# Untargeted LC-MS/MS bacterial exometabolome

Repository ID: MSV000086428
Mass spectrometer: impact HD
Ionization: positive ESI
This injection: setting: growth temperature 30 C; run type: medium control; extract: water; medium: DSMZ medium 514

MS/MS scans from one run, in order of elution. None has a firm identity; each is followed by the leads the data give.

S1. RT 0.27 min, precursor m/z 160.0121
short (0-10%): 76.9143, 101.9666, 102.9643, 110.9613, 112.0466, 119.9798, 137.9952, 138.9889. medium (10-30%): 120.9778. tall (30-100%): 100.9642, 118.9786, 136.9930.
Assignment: Likely inorganic or metal-containing ion.

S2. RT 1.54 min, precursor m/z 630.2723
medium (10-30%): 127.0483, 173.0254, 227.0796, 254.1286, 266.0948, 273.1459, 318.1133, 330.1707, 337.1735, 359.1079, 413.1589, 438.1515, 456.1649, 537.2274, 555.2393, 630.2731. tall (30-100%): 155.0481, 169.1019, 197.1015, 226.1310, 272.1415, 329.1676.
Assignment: Losses from the precursor: C2H5NO2 to 555.2393. Fragments with one fitting formula: 169.1019 C13H13+. Formula: undetermined. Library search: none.

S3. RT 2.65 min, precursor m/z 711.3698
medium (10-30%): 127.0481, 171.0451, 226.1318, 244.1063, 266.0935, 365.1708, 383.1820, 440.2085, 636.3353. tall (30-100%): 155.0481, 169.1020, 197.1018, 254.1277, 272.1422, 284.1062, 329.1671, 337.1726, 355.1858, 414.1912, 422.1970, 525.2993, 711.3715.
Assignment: Losses from the precursor: C2H5NO2 to 636.3353. Fragments with one fitting formula: 169.1020 C13H13+. Formula: undetermined. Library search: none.

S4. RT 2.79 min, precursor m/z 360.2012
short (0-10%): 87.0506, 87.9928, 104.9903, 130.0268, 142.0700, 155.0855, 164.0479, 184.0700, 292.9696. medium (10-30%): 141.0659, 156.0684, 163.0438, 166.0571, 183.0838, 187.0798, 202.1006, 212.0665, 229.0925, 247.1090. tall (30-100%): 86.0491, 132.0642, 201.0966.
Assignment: Fragments with one fitting formula: 155.0855 C12H11+, 132.0642 C5H10NO3+. Formula: undetermined. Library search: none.

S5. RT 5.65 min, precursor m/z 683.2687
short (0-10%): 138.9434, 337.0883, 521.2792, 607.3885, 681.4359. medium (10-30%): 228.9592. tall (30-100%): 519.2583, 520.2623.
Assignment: Tentative formulas, best first: C31H48KO14+, score 0.15. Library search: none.
